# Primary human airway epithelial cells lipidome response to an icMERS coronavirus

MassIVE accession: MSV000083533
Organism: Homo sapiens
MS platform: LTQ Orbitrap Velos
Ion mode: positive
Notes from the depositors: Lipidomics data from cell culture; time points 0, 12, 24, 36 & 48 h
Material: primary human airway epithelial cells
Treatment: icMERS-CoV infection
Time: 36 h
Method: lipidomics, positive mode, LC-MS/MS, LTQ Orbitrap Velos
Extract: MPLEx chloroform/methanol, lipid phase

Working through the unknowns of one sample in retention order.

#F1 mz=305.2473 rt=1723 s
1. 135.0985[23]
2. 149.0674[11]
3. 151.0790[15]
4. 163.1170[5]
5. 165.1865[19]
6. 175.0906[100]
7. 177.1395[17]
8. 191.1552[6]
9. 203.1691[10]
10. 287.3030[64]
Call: The ion is C20H33O2+. A better scan would help confirm this. Some main peaks are unassigned, so the spectrum may be mixed.

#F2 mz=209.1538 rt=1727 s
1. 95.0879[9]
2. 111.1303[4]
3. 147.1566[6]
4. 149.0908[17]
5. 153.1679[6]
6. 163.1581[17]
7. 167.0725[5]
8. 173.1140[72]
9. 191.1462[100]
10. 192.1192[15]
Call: The ion is C13H21O2+. A better scan would help confirm this. Some main peaks are unassigned, so the spectrum may be mixed.

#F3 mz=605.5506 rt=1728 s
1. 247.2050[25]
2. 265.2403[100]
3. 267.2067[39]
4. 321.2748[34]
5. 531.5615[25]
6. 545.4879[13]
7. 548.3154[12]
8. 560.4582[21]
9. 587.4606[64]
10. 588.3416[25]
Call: The ion is C39H73O4+. A better scan would help confirm this.

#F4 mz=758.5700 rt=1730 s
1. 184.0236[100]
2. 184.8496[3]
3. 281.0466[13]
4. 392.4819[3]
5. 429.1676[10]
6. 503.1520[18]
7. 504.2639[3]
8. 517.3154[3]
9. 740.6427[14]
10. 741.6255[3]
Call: Tentatively the lipid PC 34:2 (C42H80NO8P, [M+H]+).
Peak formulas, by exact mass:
- m/z 184.0236 C7H6NO5+

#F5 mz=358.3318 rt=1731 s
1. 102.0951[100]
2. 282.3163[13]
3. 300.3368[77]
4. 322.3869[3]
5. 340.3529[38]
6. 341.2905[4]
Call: Tentative composition C21H44NO3+. Some main peaks are unassigned, so the spectrum may be mixed.

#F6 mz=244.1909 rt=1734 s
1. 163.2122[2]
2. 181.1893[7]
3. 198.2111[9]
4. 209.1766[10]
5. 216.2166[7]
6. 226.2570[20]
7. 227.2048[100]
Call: The ion is C13H26NO3+. A better scan would help confirm this. Some main peaks are unassigned, so the spectrum may be mixed.

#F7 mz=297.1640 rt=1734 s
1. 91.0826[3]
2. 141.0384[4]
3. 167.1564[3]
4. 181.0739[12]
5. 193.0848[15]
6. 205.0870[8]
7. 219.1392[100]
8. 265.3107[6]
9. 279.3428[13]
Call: The ion is C23H21+. A better scan would help confirm this. Some main peaks are unassigned, so the spectrum may be mixed.

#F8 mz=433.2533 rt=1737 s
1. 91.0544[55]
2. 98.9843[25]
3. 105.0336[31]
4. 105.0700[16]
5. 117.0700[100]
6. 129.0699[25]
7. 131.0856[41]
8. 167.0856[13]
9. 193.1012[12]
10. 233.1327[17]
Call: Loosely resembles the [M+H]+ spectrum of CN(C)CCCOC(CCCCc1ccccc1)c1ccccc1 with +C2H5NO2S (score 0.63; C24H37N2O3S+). Formula candidates: C20H37N2O8+, score 0.15. Small ions: 131.0856 C10H11+, 129.0699 C10H9+, 117.0700 C9H9+, 105.0700 C8H9+, 91.0544 C7H7+.

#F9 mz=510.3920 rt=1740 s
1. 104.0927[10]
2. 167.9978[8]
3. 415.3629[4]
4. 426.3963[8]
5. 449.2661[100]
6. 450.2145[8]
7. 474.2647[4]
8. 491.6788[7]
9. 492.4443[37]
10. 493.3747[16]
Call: Tentative composition C26H57NO6P+. Some main peaks are unassigned, so the spectrum may be mixed.

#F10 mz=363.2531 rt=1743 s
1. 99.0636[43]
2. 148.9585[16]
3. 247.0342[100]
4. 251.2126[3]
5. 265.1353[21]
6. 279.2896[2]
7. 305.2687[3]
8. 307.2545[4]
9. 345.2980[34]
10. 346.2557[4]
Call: The ion is C22H35O4+. A better scan would help confirm this. Some main peaks are unassigned, so the spectrum may be mixed.

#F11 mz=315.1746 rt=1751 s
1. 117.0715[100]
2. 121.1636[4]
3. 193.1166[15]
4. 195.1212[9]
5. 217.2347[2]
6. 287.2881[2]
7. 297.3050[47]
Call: Tentative composition C23H23O+. A better scan would help confirm this. Some main peaks are unassigned, so the spectrum may be mixed.

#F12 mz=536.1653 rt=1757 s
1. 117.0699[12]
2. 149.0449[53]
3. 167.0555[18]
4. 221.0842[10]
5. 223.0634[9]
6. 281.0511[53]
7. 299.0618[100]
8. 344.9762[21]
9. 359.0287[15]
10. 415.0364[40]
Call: Small ions: 117.0699 C9H9+.

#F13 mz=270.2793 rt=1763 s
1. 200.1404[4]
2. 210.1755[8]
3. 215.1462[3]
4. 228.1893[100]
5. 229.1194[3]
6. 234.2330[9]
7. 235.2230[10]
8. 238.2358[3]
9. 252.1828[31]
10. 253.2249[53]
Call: Tentative composition C17H36NO+. Some main peaks are unassigned, so the spectrum may be mixed.

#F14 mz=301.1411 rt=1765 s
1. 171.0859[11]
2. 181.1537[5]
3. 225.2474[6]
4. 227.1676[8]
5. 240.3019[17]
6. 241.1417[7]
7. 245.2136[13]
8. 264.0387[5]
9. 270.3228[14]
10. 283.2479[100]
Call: The ion is C16H22NaO4+. This ion alone may not settle the call.

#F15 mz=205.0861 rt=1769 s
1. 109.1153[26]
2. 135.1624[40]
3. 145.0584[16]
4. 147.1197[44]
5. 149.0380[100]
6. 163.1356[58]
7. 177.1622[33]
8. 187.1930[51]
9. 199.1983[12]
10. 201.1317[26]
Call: Tentative composition C12H13O3+. Some main peaks are unassigned, so the spectrum may be mixed.
